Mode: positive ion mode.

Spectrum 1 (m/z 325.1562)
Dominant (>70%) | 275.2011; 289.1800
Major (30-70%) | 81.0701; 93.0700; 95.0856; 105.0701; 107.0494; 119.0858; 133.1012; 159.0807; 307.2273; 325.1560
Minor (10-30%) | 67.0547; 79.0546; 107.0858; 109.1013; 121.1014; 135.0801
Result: Neutral losses: HCl to 289.1800. Small ions: 119.0858 C9H11+, 107.0858 C8H11+, 107.0494 C7H7O+, 105.0701 C8H9+, 95.0856 C7H11+, 93.0700 C7H9+, 81.0701 C6H9+, 79.0546 C6H7+. Retention 538 s.

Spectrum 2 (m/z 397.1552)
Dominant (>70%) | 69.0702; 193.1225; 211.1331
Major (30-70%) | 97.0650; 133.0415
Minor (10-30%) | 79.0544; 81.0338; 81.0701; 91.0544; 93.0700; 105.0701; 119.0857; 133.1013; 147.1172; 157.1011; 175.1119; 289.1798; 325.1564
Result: Small ions: 147.1172 C11H15+, 119.0857 C9H11+, 97.0650 C6H9O+, 93.0700 C7H9+, 81.0701 C6H9+, 81.0338 C5H5O+, 79.0544 C6H7+, 69.0702 C5H9+. Retention 539 s.

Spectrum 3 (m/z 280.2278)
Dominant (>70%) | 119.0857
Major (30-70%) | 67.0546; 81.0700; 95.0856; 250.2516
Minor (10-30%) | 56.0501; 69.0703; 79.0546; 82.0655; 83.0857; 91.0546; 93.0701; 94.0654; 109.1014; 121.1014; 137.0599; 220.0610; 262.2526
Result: Ion formula probably C17H30NO2+. Retention 540 s.

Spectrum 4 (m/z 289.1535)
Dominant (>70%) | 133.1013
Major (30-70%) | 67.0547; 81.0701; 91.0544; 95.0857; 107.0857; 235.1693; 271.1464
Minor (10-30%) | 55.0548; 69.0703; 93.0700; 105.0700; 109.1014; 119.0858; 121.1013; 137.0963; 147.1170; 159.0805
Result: Ion formula probably C12H27NaO4P+. The call may need more than this one scan. Retention 542 s.
Possible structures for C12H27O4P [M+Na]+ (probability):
0.35 Tributyl phosphate, CCCCOP(=O)(OCCCC)OCCCC
0.65 not listed

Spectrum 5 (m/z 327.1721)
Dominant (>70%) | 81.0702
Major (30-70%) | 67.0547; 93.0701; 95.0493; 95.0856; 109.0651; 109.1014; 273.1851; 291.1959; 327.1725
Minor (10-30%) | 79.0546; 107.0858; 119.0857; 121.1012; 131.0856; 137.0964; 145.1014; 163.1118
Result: Small ions: 145.1014 C11H13+, 109.1014 C8H13+, 109.0651 C7H9O+, 95.0856 C7H11+, 95.0493 C6H7O+, 93.0701 C7H9+, 81.0702 C6H9+, 67.0547 C5H7+. Tentative formulas, best first: C17H28O4P+ (88% of fragment height). Top candidate: [M+H]+ of C17H27O4P. Retention 543 s.

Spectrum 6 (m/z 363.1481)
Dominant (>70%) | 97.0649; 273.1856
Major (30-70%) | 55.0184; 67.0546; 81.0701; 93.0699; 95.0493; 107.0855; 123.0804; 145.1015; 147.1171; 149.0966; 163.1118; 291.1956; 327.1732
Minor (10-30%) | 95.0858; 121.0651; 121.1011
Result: Small ions: 163.1118 C11H15O+, 123.0804 C8H11O+, 97.0649 C6H9O+, 95.0493 C6H7O+, 93.0699 C7H9+, 81.0701 C6H9+, 67.0546 C5H7+, 55.0184 C3H3O+. Retention 544 s.

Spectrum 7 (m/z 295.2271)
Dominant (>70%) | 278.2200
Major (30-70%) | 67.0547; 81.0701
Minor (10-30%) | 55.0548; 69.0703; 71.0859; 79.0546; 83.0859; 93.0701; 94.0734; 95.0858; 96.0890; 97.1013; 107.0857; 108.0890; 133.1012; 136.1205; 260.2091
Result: Composition C18H31O3+; not identified further. Retention 546 s.

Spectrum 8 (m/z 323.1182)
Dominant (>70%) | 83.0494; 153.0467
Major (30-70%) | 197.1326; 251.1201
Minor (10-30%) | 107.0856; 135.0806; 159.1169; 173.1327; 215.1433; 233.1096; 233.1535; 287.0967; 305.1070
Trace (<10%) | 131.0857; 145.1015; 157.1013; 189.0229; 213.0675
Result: Neutral losses: H2O to 305.1070, 2 H2O to 287.0967. Small ions: 159.1169 C12H15+, 157.1013 C12H13+, 145.1015 C11H13+, 131.0857 C10H11+, 107.0856 C8H11+, 83.0494 C5H7O+. Tentative formulas, best first: C18H21NaO2P+ (97% of fragment height). Retention 548 s.

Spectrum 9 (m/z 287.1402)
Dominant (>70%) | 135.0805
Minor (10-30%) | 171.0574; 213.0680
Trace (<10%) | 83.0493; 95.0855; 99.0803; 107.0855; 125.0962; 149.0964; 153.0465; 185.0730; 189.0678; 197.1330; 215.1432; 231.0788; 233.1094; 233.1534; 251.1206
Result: Small ions: 135.0805 C9H11O+, 125.0962 C8H13O+, 99.0803 C6H11O+, 83.0493 C5H7O+. Tentative formulas, best first: C14H24O4P+ (88% of fragment height); C15H24ClO3+ (100% of fragment height). Top candidate: [M+H]+ of C14H23O4P. Retention 548 s.

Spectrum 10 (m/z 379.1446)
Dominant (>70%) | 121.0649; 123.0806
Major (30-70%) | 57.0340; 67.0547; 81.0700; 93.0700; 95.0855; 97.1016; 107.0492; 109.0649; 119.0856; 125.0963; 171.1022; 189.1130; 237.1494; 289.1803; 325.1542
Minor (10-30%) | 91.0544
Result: Small ions: 125.0963 C8H13O+, 123.0806 C8H11O+, 121.0649 C8H9O+, 109.0649 C7H9O+, 107.0492 C7H7O+, 97.1016 C7H13+, 93.0700 C7H9+, 81.0700 C6H9+. Retention 550 s.

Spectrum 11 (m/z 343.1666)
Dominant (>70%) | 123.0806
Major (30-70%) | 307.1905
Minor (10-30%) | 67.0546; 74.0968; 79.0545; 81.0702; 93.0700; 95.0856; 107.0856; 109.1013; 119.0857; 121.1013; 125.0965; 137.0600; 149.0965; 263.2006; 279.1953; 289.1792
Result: Neutral losses: HCl to 307.1905, HPO3 to 263.2006. Small ions: 137.0600 C8H9O2+, 123.0806 C8H11O+, 107.0856 C8H11+, 95.0856 C7H11+, 93.0700 C7H9+, 81.0702 C6H9+, 74.0968 C4H12N+, 67.0546 C5H7+. Retention 552 s.

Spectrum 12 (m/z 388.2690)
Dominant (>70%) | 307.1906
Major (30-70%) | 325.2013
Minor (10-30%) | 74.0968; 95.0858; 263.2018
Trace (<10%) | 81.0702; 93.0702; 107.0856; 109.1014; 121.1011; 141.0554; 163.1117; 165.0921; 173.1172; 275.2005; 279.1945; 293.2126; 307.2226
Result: Small ions: 173.1172 C9H17O3+, 163.1117 C11H15O+, 141.0554 C7H9O3+, 109.1014 C8H13+, 107.0856 C8H11+, 95.0858 C7H11+, 81.0702 C6H9+, 74.0968 C4H12N+. Tentative formulas, best first: C20H38NO6+ (88% of fragment height). Retention 556 s.

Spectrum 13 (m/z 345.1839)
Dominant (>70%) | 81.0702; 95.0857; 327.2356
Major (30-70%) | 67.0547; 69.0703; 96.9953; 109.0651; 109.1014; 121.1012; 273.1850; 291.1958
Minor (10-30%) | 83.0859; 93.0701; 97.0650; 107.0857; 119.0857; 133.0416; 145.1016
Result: Small ions: 109.1014 C8H13+, 109.0651 C7H9O+, 95.0857 C7H11+, 93.0701 C7H9+, 83.0859 C6H11+, 81.0702 C6H9+, 69.0703 C5H9+, 67.0547 C5H7+. Retention 559 s.

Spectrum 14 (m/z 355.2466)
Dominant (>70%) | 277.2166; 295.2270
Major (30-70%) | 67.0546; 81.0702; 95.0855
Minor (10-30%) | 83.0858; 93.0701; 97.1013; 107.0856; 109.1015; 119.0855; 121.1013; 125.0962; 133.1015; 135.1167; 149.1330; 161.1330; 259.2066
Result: Ion formula probably C20H35O5+. This ion alone may not settle the call. Retention 560 s.

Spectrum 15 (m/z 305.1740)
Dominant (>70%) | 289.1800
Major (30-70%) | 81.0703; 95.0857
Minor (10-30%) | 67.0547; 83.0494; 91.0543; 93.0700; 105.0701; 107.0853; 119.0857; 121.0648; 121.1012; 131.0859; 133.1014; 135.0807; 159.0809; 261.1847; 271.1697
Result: Neutral losses: CO2 to 261.1847. Ion formula probably C18H25O4+. Retention 563 s.

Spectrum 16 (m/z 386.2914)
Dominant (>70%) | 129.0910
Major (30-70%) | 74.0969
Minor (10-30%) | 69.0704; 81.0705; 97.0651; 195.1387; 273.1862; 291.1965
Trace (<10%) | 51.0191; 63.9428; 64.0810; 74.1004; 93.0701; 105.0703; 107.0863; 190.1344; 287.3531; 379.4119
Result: Small ions: 129.0910 C7H13O2+, 107.0863 C8H11+, 105.0703 C8H9+, 97.0651 C6H9O+, 93.0701 C7H9+, 81.0705 C6H9+, 74.0969 C4H12N+, 69.0704 C5H9+. Tentative formulas, best first: C21H40NO5+ (69% of fragment height). Retention 564 s.

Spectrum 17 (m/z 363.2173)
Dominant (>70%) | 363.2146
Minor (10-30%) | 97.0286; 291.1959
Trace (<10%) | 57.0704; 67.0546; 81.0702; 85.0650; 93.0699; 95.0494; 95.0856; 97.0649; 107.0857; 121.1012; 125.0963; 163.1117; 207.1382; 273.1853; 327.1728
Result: Small ions: 125.0963 C8H13O+, 97.0649 C6H9O+, 97.0286 C5H5O2+, 95.0856 C7H11+, 93.0699 C7H9+, 81.0702 C6H9+, 67.0546 C5H7+, 57.0704 C4H9+. Retention 566 s.

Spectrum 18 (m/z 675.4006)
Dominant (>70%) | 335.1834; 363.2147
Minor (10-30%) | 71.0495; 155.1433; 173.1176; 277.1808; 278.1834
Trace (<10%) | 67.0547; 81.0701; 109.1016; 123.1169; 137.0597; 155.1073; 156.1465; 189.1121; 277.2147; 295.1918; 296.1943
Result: Small ions: 173.1176 C9H17O3+, 155.1433 C10H19O+, 155.1073 C9H15O2+, 81.0701 C6H9+, 71.0495 C4H7O+, 67.0547 C5H7+. Retention 568 s.

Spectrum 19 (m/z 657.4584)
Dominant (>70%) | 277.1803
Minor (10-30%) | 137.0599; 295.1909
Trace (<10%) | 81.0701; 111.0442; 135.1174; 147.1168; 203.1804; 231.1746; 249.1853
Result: Tentative formulas, best first: C36H65O10+ (98% of fragment height). Top candidate: [M+H]+ of C36H64O10. Retention 570 s.

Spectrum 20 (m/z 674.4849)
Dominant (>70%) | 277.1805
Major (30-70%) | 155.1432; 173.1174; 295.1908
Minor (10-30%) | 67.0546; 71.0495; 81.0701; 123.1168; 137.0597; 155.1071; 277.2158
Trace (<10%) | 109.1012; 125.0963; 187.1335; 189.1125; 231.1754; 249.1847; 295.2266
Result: Small ions: 173.1174 C9H17O3+, 155.1432 C10H19O+, 155.1071 C9H15O2+, 123.1168 C9H15+, 109.1012 C8H13+, 81.0701 C6H9+, 71.0495 C4H7O+, 67.0546 C5H7+. Tentative formulas, best first: C36H68NO10+ (100% of fragment height). Top candidate: [M+NH4]+ of C36H64O10. Retention 570 s.

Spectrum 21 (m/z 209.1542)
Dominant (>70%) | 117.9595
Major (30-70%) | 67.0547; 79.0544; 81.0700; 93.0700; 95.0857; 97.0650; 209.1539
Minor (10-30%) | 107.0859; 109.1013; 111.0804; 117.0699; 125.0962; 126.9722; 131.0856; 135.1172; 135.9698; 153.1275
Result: Composition C13H21O2+; not identified further. Retention 583 s.

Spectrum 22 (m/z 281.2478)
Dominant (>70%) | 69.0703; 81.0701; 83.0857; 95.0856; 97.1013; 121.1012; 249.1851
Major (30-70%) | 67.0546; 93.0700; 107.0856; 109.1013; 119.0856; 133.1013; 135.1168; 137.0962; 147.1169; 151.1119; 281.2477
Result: Composition C18H33O2+; not identified further. Retention 586 s.

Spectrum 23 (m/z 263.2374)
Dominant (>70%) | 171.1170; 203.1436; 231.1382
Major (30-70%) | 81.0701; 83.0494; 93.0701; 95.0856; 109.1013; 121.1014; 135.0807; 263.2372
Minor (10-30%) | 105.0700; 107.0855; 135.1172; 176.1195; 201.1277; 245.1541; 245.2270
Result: Neutral losses: H2O to 245.2270. Composition C18H31O+; not identified further. Retention 587 s.

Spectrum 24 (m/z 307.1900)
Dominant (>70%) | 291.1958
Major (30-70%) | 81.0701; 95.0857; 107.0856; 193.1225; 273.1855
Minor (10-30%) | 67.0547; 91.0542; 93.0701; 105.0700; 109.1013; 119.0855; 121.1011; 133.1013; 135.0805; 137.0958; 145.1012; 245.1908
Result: Composition C18H27O4+; not identified further. Retention 591 s.

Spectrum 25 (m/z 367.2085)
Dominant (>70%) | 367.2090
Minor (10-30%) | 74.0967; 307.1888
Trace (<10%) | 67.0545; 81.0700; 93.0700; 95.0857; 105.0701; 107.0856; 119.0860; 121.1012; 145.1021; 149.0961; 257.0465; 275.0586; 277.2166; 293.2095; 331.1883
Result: Neutral losses: 2 H2O to 331.1883. Small ions: 149.0961 C10H13O+, 107.0856 C8H11+, 105.0701 C8H9+, 95.0857 C7H11+, 93.0700 C7H9+, 81.0700 C6H9+, 74.0967 C4H12N+, 67.0545 C5H7+. Retention 593 s.

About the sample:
Acquired on: Q Exactive
Study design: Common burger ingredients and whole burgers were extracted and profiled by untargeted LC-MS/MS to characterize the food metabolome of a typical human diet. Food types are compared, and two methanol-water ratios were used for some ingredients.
Extract: methanol-water 1:1
Material: Pickles
Method: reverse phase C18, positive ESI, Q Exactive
Title: Burger ingredients common human diet
